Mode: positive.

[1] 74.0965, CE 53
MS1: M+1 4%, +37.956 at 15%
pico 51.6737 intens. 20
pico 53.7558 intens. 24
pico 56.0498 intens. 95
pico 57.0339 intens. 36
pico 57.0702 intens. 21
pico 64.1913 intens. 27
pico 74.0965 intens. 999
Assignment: Best ion formula, uncertain: C4H12N+. tR 30.7 min.

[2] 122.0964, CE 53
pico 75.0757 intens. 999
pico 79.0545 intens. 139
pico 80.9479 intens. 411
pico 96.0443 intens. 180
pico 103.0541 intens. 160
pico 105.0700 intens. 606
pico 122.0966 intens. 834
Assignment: The ion is C8H12N+. The spectrum may be mixed. tR 30.7 min.

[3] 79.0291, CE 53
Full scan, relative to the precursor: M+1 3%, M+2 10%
pico 52.0186 intens. 999 <C3H2N+ (HCN lost)>
pico 62.4111 intens. 77
pico 72.0286 intens. 81
pico 79.0293 intens. 159 <C4H3N2+ precursor>
Assignment: The ion is C4H3N2+. A better scan would help confirm this. tR 30.8 min.
Chance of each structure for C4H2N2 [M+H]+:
- fumaronitrile, N#CC=CC#N, p=0.10
- not listed, p=0.90

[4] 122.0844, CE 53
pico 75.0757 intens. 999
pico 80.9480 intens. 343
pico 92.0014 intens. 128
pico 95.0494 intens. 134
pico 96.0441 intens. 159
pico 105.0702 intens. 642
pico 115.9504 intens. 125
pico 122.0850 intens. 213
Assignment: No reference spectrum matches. Formula: undetermined. The spectrum may be mixed. tR 30.7 min.

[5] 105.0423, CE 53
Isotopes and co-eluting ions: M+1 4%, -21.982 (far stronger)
pico 51.9900 intens. 182
pico 57.9488 intens. 192
pico 58.9664 intens. 177
pico 59.0690 intens. 230
pico 64.0162 intens. 999 <C2H3NNa+ (C2H3N lost)>
Assignment: Best ion formula, uncertain: C4H6N2Na+. tR 30.9 min.

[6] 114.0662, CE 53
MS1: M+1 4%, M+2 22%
pico 60.0444 intens. 5 <C2H6NO+ (C2H2N2 lost)>
pico 60.9689 intens. 5
pico 72.0446 intens. 15 <C3H6NO+ (CH2N2 lost)>
pico 86.0713 intens. 70 <C3H8N3+ (CO lost)>
pico 98.9132 intens. 6
pico 104.0819 intens. 38
pico 114.0664 intens. 999 <C4H8N3O+ precursor>
Assignment: [M+H]+ of C4H7N3O, probably Creatinine, CN1CC(=O)NC1=N. tR 30.9 min.
Chance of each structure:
- Creatinine, CN1CC(=O)NC1=N as [M+H]+, p=0.71
- Creatine, CN(CC(=O)O)C(=N)N as [M+H-H2O]+, p=0.05
- not listed, p=0.24

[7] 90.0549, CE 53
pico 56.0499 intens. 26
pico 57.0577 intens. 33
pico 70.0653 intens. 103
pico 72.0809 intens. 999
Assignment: The ion is C3H8NO2+. Some main peaks are unassigned, so the spectrum may be mixed. The spectrum may be mixed. tR 30.7 min.

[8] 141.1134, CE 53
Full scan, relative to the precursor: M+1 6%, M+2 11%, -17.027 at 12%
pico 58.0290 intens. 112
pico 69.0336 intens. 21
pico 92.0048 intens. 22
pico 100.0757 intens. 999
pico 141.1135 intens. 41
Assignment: Best ion formula, uncertain: C6H13N4+. tR 30.5 min.

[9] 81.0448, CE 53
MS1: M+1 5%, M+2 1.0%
pico 53.9979 intens. 525
pico 54.0343 intens. 999 <C3H4N+ (HCN lost)>
pico 81.0448 intens. 656 <C4H5N2+ precursor>
Assignment: Ion C4H5N2+, likely [M+H]+ of C4H4N2; structure open. tR 30.9 min.
Chance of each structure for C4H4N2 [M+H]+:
- Pyrimidine, c1cncnc1, p=0.15
- Pyridazine, c1ccnnc1, p=0.07
- Pyrazine, c1cnccn1, p=0.07
- not listed, p=0.71

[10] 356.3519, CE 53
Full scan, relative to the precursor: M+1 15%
pico 72.0810 intens. 999 <C4H10N+>
pico 90.0917 intens. 208 <C4H12NO+>
pico 119.0675 intens. 114
pico 122.9780 intens. 112
pico 236.1316 intens. 134
pico 252.1536 intens. 140
pico 356.3532 intens. 971 <C22H46NO2+ precursor>
Assignment: Best ion formula, uncertain: C22H46NO2+. tR 30.7 min.
Chance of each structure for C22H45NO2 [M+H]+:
- 2-(dimethylamino)ethyl octadecanoate, CCCCCCCCCCCCCCCCCC(=O)OCCN(C)C, p=0.17
- not listed, p=0.83

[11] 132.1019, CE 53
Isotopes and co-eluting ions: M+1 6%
pico 53.9847 intens. 22
pico 69.0701 intens. 59 <C5H9+ (CH5NO2 lost)>
pico 86.0965 intens. 999 <C5H12N+ (CH2O2 lost)>
pico 92.0024 intens. 29
Assignment: Ion C6H14NO2+, likely [M+H]+ of C6H13NO2; structure open. Likely class: Carboxylic acids and derivatives. tR 30.6 min.
Chance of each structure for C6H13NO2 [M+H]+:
- Norleucine, CCCCC(N)C(=O)O, p=0.30
- Leucine, CC(C)CC(N)C(=O)O, p=0.09
- not listed, p=0.61

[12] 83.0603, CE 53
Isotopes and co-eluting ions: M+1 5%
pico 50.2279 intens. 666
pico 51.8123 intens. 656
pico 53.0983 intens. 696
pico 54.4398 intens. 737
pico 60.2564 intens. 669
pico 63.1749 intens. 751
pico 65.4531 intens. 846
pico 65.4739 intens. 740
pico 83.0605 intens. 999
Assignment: The ion is C4H7N2+. A better scan would help confirm this. Some main peaks are unassigned, so the spectrum may be mixed. tR 30.6 min.

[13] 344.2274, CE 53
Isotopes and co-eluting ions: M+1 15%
pico 89.0598 intens. 514 <C4H9O2+>
pico 92.0015 intens. 711
pico 92.0065 intens. 322
pico 145.1591 intens. 317 <C9H21O+>
pico 327.2020 intens. 999 <C14H31O8+ (NH3 lost)>
Assignment: Tentatively heptaethylene glycol, OCCOCCOCCOCCOCCOCCOCCO (C14H30O8, [M+NH4]+). tR 30.7 min.
Chance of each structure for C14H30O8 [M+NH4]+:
- heptaethylene glycol, OCCOCCOCCOCCOCCOCCOCCO, p=0.59
- not listed, p=0.41

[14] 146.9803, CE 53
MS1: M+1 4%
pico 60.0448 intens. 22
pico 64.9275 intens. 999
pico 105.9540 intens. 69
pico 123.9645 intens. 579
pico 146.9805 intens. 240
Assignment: Reads as inorganic or metal-containing ion. tR 30.8 min.

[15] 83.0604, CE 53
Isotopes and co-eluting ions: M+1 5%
pico 56.0499 intens. 999 <C3H6N+ (HCN lost)>
pico 62.4069 intens. 163
pico 62.4592 intens. 195
Assignment: Ion C4H7N2+, likely [M+H]+ of C4H6N2; structure open. A better scan would help confirm this. tR 30.8 min.
Chance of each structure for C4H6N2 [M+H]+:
- Fomepizole, Cc1cn[nH]c1, p=0.33
- 1-Methylimidazole, Cn1ccnc1, p=0.07
- 4-methylimidazole, Cc1cnc[nH]1, p=0.03
- not listed, p=0.57

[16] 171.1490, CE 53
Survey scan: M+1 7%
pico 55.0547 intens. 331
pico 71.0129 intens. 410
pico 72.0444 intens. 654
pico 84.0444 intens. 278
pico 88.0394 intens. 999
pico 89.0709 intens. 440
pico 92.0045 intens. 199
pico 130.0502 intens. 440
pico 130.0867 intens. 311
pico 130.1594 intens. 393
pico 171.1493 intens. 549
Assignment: The ion is C9H19N2O+. A better scan would help confirm this. Some main peaks are unassigned, so the spectrum may be mixed. tR 30.6 min.

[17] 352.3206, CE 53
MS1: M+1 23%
pico 55.0547 intens. 127 <C4H7+>
pico 67.0544 intens. 251 <C5H7+>
pico 69.0699 intens. 77 <C5H9+>
pico 70.0653 intens. 112 <C4H8N+>
pico 72.0809 intens. 838 <C4H10N+>
pico 79.0543 intens. 79 <C6H7+>
pico 81.0699 intens. 224 <C6H9+>
pico 90.0912 intens. 146 <C4H12NO+>
pico 95.0856 intens. 91 <C7H11+>
pico 96.0218 intens. 48
pico 193.9659 intens. 56
pico 306.1077 intens. 54
pico 352.3213 intens. 999 <C22H42NO2+ precursor>
Assignment: Tentatively 2-(dimethylamino)ethyl (9Z,12Z)-octadeca-9,12-dienoate, CCCCCC=CCC=CCCCCCCCC(=O)OCCN(C)C or a related isomer (C22H41NO2, [M+H]+). Likely class: Fatty Acyls. tR 30.7 min.
Chance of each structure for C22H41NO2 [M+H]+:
- 2-(dimethylamino)ethyl (9Z,12Z)-octadeca-9,12-dienoate, CCCCCC=CCC=CCCCCCCCC(=O)OCCN(C)C, p=0.55
- N-(1-hydroxybutan-2-yl)octadeca-9,12-dienamide, CCCCCC=CCC=CCCCCCCCC(=O)NC(CC)CO, p=0.05
- not listed, p=0.40

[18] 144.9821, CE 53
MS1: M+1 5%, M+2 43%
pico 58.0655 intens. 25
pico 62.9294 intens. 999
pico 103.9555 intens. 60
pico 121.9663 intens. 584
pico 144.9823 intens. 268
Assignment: Reads as inorganic or metal-containing ion. tR 30.6 min.

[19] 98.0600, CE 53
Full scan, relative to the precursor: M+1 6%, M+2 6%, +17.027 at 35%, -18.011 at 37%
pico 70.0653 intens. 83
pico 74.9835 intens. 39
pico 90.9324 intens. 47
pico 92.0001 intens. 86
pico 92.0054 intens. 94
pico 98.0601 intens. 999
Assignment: Best ion formula, uncertain: C5H8NO+. tR 30.7 min.

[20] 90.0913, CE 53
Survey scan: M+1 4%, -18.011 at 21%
pico 57.0578 intens. 25
pico 70.0653 intens. 93
pico 72.0809 intens. 999 <C4H10N+ (H2O lost)>
pico 90.0915 intens. 570 <C4H12NO+ precursor>
Assignment: [M+H]+ of C4H11NO, probably Dimethylethanolamine, CN(C)CCO. Likely class: Organonitrogen compounds. tR 30.9 min.
Chance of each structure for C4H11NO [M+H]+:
- Dimethylethanolamine, CN(C)CCO, p=0.77
- not listed, p=0.23

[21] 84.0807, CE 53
pico 56.0498 intens. 335 <C3H6N+ (C2H4 lost)>
pico 60.4567 intens. 60
pico 82.2907 intens. 65
pico 84.0809 intens. 999 <C5H10N+ precursor>
Assignment: The ion is C5H10N+. A better scan would help confirm this. The spectrum may be mixed. tR 30.8 min.
Chance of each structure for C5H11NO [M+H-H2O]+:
- Isovaleramide, CC(C)CC(N)=O, p=0.18
- N-Butylformamide, CCCCNC=O, p=0.04
- not listed, p=0.78

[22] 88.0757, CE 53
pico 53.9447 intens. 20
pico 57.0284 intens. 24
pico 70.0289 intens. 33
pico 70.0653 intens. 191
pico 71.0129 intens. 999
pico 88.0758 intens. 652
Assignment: The ion is C4H10NO+. A better scan would help confirm this. The spectrum may be mixed. tR 30.7 min.

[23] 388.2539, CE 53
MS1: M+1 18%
pico 54.0525 intens. 158
pico 55.0225 intens. 170
pico 57.9330 intens. 168
pico 67.0548 intens. 176 <C5H7+>
pico 89.0600 intens. 395 <C4H9O2+ from *CCOCCO>
pico 203.0133 intens. 206
pico 249.0665 intens. 214
pico 260.7246 intens. 212
pico 371.2274 intens. 999 <C16H35O9+ (NH3 lost)>
Assignment: [M+NH4]+ of C16H34O9, probably Octaethylene glycol, OCCOCCOCCOCCOCCOCCOCCOCCO. A better scan would help confirm this. tR 30.7 min.
Chance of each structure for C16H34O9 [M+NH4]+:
- Octaethylene glycol, OCCOCCOCCOCCOCCOCCOCCOCCO, p=0.75
- not listed, p=0.25

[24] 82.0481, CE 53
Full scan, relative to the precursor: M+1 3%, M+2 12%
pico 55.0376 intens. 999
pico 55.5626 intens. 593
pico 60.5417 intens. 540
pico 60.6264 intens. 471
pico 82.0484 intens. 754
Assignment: The ion is C4H5N2+. What was isolated is the M+1 isotope of that ion. tR 30.7 min.

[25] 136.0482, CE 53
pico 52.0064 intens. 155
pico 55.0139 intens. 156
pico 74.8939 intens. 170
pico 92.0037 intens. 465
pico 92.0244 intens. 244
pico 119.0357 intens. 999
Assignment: The ion is C4H7N3NaO+. This ion alone may not settle the call. The spectrum may be mixed. tR 30.7 min.

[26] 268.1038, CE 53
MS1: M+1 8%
pico 114.9893 intens. 66
pico 119.0355 intens. 106 <C5H3N4+>
pico 136.0619 intens. 999 <C5H6N5+ protonated adenine>
pico 137.0462 intens. 94 <C5H5N4O+>
pico 180.1174 intens. 53
pico 268.1047 intens. 126 <C10H14N5O4+ precursor>
Assignment: [M+H]+ of C10H13N5O4, probably Adenosine, Nc1ncnc2c1ncn2C1OC(CO)C(O)C1O. Likely class: Purine nucleosides. tR 30.7 min.
Chance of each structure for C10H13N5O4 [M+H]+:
- Adenosine, Nc1ncnc2c1ncn2C1OC(CO)C(O)C1O, p=0.84
- not listed, p=0.16

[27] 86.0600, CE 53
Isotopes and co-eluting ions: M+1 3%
pico 57.5406 intens. 32
pico 58.0655 intens. 284 <C3H8N+ (CO lost)>
pico 76.8162 intens. 35
pico 86.0601 intens. 999 <C4H8NO+ precursor>
Assignment: The ion is C4H8NO+. A better scan would help confirm this. tR 30.9 min.
Chance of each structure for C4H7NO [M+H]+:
- 1,3-dimethylaziridin-2-one, CC1C(=O)N1C, p=0.22
- 3-ethylaziridin-2-one, CCC1NC1=O, p=0.07
- 3,3-dimethylaziridin-2-one, CC1(C)NC1=O, p=0.04
- not listed, p=0.67

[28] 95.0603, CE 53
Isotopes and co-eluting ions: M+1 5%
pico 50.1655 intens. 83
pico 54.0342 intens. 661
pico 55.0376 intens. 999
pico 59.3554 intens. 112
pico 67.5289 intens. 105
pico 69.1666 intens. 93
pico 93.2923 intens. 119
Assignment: The ion is C5H7N2+. Some main peaks are unassigned, so the spectrum may be mixed. tR 30.6 min.

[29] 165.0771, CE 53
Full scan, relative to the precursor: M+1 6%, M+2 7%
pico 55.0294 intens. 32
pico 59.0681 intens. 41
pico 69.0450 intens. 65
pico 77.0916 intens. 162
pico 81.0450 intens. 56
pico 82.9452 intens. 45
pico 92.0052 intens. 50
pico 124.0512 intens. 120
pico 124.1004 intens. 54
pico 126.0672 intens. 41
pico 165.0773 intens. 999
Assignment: The ion is C7H9N4O+. tR 30.8 min.

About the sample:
Source: Mus musculus
Instrument: Thermo Q Exactive Orbitrap
Study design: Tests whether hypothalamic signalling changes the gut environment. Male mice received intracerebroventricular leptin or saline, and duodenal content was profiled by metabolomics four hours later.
Material: duodenum intestinal content
Sample: chromatography: HILIC; Merck SeQuant ZIC-HILIC (150 x 2.1 mm, 5 µm)
Dataset: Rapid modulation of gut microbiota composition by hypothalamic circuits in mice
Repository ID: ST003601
